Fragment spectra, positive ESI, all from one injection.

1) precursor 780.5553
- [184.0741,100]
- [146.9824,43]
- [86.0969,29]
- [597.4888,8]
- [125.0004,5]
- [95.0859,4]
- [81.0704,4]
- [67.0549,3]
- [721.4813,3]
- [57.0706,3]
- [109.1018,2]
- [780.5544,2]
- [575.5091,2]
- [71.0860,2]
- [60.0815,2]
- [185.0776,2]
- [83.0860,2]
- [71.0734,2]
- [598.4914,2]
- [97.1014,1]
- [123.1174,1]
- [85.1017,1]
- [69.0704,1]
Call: Tentatively the lipid PC 36:5 (C44H78NO8P, [M+H]+). (p = 0.68). RT 3.7 min.
Annotated peaks: 81.0704: C6H9+; 86.0969: C5H12N+; 95.0859: C7H11+; 125.0004: C2H6O4P+; 184.0741: C5H15NO4P+; 780.5544: C44H79NO8P+ (precursor)

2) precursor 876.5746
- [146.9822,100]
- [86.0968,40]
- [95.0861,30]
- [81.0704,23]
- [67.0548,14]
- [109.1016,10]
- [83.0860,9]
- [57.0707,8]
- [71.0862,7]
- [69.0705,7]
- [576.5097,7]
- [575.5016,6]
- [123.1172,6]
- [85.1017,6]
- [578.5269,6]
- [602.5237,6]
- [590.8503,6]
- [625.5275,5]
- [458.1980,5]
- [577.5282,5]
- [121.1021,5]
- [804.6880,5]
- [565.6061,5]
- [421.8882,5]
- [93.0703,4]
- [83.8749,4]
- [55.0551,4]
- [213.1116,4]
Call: Small ions: 123.1172 C9H15+, 121.1021 C9H13+, 109.1016 C8H13+, 95.0861 C7H11+, 86.0968 C5H12N+, 85.1017 C6H13+, 83.0860 C6H11+, 81.0704 C6H9+, 71.0862 C5H11+, 69.0705 C5H9+, 67.0548 C5H7+, 57.0707 C4H9+. Often a marker: 86.0968 (leucine or isoleucine immonium); isomers are possible. RT 3.8 min.

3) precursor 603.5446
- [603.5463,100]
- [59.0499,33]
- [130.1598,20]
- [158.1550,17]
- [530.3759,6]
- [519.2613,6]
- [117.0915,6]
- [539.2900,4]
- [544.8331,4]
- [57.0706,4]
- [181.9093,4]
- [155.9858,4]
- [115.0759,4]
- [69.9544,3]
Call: Likely formula C36H72N2O3 ([M+Na]+, ion C36H72N2NaO3+). Another ion of the same compound would help confirm this. (p = 0.85). RT 3.7 min.
Annotated peaks: 57.0706: C4H9+; 59.0499: C3H7O+; 115.0759: C6H11O2+; 117.0915: C6H13O2+; 130.1598: C8H20N+; 158.1550: C9H20NO+; 603.5463: C36H72N2NaO3+ (precursor)

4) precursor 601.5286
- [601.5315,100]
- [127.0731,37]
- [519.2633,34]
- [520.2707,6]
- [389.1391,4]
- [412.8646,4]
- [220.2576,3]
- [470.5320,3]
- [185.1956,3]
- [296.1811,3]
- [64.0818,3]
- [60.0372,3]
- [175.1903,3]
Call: Best ion formula, uncertain: C36H70N2NaO3+. Another ion of the same compound would help confirm this. RT 3.7 min.

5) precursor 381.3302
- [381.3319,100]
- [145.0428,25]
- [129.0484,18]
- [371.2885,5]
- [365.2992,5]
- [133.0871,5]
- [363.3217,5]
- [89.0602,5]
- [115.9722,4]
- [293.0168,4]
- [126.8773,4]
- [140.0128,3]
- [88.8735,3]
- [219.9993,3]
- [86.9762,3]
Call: Small ions: 133.0871 C6H13O3+, 89.0602 C4H9O2+. Often a marker: 133.0871 (polyethylene glycol unit), 89.0602 (polyethylene glycol unit); isomers are possible. RT 3.8 min.

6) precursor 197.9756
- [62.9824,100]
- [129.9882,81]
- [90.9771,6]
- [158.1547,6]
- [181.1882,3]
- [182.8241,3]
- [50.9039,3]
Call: Likely inorganic or metal-containing ion. A better scan would help confirm this. (p = 0.74). RT 3.9 min.

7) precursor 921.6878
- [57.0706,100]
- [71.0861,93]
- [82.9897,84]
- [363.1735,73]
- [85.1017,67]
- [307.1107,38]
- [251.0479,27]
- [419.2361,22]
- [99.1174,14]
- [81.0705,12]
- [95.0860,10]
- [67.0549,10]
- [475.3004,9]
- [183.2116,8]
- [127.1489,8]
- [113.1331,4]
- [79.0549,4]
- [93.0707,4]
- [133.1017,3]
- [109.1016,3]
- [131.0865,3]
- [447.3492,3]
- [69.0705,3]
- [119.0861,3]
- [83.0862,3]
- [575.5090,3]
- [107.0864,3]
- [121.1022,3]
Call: Small ions: 127.1489 C9H19+, 99.1174 C7H15+, 95.0860 C7H11+, 85.1017 C6H13+, 81.0705 C6H9+, 71.0861 C5H11+, 67.0549 C5H7+, 57.0706 C4H9+. RT 3.6 min.

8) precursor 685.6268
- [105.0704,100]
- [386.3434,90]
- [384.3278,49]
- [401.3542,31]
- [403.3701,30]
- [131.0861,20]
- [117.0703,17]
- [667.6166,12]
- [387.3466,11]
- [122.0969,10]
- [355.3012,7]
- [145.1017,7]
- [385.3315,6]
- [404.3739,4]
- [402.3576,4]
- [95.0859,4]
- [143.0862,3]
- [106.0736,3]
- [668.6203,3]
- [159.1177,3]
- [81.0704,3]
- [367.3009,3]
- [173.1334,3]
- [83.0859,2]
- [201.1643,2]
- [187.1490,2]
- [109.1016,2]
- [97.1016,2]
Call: Likely formula C44H80N2O3 ([M+H]+, ion C44H81N2O3+). Likely class: Fatty Acyls. (p = 0.82). RT 3.8 min.
Annotated peaks: 105.0704: C8H9+; 117.0703: C9H9+; 122.0969: C8H12N+; 131.0861: C10H11+; 145.1017: C11H13+; 355.3012: C25H39O+; 384.3278: C26H42NO+; 386.3434: C26H44NO+; 401.3542: C26H45N2O+; 403.3701: C26H47N2O+; 667.6166: C44H79N2O2+ (H2O lost)
Candidates for C44H80N2O3 [M+H]+, with the chance of each: CCCCCCCCCCCCCCCCCC(=O)NCc1cccc(CNC(=O)CCCCCCCCCCC(O)CCCCCC)c1 (30%); something else (70%)

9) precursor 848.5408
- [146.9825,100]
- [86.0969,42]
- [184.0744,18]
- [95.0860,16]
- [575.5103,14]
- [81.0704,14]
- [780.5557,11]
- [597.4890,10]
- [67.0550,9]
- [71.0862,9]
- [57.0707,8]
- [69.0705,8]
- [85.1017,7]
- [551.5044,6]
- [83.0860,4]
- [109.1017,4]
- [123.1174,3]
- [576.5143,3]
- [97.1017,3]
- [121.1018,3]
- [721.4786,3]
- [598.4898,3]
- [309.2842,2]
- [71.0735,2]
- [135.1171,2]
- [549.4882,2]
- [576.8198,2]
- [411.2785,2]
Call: Small ions: 95.0860 C7H11+, 86.0969 C5H12N+, 85.1017 C6H13+, 81.0704 C6H9+, 71.0862 C5H11+, 69.0705 C5H9+, 67.0550 C5H7+, 57.0707 C4H9+. RT 3.8 min.

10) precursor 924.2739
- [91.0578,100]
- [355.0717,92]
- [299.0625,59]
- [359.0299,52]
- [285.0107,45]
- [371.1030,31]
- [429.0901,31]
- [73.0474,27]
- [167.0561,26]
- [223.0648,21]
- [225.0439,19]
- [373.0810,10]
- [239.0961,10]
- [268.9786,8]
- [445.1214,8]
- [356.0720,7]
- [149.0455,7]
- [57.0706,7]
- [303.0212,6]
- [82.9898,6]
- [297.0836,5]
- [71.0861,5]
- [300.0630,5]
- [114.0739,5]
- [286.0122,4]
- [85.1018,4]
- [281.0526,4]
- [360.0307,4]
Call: Likely siloxane background ion. (p = 0.95). RT 3.7 min.

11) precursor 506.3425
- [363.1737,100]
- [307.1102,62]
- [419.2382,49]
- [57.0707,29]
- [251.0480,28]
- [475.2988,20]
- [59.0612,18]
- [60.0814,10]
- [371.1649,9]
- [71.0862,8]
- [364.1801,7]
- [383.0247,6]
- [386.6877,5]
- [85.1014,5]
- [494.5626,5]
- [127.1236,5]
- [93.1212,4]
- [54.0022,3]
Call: Formula candidates: C29H49NO4P+ (score 0.11, explains 72%). Small ions: 85.1014 C6H13+, 71.0862 C5H11+, 60.0814 C3H10N+, 59.0612 C2H7N2+, 57.0707 C4H9+. RT 3.7 min.

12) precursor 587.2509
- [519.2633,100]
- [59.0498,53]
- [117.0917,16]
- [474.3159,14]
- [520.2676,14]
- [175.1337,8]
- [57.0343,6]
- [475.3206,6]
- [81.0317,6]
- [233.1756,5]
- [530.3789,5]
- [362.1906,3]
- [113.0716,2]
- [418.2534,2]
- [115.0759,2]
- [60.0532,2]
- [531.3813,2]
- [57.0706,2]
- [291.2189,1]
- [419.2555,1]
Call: Small ions: 117.0917 C6H13O2+, 59.0498 C3H7O+, 57.0343 C3H5O+. RT 3.7 min.

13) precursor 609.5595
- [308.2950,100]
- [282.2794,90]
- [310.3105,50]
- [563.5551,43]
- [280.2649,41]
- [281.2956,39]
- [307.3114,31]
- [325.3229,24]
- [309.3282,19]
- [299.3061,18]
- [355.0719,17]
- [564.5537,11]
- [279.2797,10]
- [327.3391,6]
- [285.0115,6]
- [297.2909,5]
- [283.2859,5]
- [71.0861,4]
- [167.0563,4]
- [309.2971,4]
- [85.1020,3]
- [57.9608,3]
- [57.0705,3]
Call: Likely formula C37H72N2O4 ([M+H]+, ion C37H73N2O4+). (p = 0.85). RT 3.7 min.
Annotated peaks: 71.0861: C5H11+; 279.2797: C18H35N2+; 280.2649: C18H34NO+; 281.2956: C18H37N2+; 282.2794: C18H36NO+; 297.2909: C18H37N2O+; 299.3061: C18H39N2O+; 307.3114: C20H39N2+; 308.2950: C20H38NO+; 309.3282: C20H41N2+; 325.3229: C20H41N2O+; 327.3391: C20H43N2O+; 563.5551: C36H71N2O2+ (CH2O2 lost)

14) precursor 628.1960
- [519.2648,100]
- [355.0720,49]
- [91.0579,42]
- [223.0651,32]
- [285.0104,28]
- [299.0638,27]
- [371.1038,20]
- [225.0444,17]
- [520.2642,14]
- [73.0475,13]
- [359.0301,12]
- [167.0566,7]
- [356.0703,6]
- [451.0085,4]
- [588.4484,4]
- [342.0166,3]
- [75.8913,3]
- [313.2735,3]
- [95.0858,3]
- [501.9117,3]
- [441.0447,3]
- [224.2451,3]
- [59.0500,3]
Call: Likely siloxane background ion. (p = 0.95). RT 3.7 min.

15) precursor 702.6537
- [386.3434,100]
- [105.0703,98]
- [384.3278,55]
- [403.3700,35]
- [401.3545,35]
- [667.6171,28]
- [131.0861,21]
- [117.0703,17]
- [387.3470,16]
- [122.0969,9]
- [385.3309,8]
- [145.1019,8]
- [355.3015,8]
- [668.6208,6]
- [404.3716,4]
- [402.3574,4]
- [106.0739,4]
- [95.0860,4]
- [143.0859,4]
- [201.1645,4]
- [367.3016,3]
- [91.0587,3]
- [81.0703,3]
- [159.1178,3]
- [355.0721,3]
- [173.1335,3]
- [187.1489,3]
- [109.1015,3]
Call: Best ion formula, uncertain: C44H84N3O3+. Another ion of the same compound would help confirm this. (p = 0.82). RT 3.8 min.
Annotated peaks: 105.0703: C8H9+; 117.0703: C9H9+; 122.0969: C8H12N+; 131.0861: C10H11+; 145.1019: C11H13+; 355.3015: C25H39O+; 384.3278: C26H42NO+; 386.3434: C26H44NO+; 401.3545: C26H45N2O+; 403.3700: C26H47N2O+; 667.6171: C44H79N2O2+ (H2O + NH3 lost)

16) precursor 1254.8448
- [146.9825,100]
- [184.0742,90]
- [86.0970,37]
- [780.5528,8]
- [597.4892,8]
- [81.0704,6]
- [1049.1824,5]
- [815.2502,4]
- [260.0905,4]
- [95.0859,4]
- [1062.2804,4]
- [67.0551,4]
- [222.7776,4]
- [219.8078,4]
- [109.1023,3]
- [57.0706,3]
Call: Small ions: 86.0970 C5H12N+, 81.0704 C6H9+. RT 3.7 min.

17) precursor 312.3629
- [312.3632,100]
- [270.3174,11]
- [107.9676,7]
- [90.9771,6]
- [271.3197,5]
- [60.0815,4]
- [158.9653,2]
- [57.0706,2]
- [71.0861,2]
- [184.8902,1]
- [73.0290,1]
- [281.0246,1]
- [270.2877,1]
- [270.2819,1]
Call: Small ions: 73.0290 C3H5O2+, 71.0861 C5H11+, 60.0815 C3H10N+, 57.0706 C4H9+. RT 3.8 min.

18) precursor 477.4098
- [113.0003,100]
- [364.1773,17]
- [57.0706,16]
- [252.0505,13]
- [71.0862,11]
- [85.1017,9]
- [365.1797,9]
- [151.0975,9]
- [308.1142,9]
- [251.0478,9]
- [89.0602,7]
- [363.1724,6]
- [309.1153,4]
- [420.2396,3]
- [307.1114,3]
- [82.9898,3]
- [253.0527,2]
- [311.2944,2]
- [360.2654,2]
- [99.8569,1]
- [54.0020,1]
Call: Formula candidates: C27H58O4P+ (score 0.09, explains 53%). Small ions: 89.0602 C4H9O2+, 85.1017 C6H13+, 71.0862 C5H11+, 57.0706 C4H9+. RT 3.7 min.

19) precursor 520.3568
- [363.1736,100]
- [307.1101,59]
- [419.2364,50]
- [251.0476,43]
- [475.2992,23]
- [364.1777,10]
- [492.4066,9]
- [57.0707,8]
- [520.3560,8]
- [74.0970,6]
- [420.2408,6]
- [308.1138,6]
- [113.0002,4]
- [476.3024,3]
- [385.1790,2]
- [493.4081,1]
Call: Best ion formula, uncertain: C30H51NO4P+. (p = 0.63). RT 3.8 min.
Annotated peaks: 57.0707: C4H9+; 113.0002: CH6O4P+; 251.0476: C12H12O4P+; 307.1101: C16H20O4P+; 363.1736: C20H28O4P+ (C10H23N lost); 419.2364: C24H36O4P+ (C6H15N lost); 475.2992: C28H44O4P+ (C2H7N lost); 520.3560: C30H51NO4P+ (precursor)
Candidates for C30H47O4P [M+NH4]+, with the chance of each: bis(2,4-ditert-butylphenyl) ethyl phosphate, CCOP(=O)(Oc1ccc(C(C)(C)C)cc1C(C)(C)C)Oc1ccc(C(C)(C)C)cc1C(C)(C)C (39%); something else (61%)
